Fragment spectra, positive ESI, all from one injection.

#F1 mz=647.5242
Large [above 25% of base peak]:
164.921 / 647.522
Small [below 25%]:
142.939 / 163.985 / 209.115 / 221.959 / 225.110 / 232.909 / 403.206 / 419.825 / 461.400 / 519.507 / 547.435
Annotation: Likely inorganic or metal-containing ion. Estimated probability 0.65. It comes off at 789 s.

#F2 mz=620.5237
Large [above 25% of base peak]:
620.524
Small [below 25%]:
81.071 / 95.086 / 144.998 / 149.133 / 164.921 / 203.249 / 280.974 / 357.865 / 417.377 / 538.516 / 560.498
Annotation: Fragments with one fitting formula: 149.133 C11H17+, 81.071 C6H9+. It comes off at 818 s.

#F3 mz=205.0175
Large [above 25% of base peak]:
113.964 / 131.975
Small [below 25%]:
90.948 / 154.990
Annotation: Likely inorganic or metal-containing ion. Estimated probability 0.80. It comes off at 832 s.

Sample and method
Species: Mus musculus
MS platform: Q Exactive
Sample: extract: methanol-water (4:1); health: healthy; material: feces; method: C18 reverse phase, positive ESI, Q Exactive
Study: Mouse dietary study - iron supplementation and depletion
Keywords: Dietary study, iron, metals
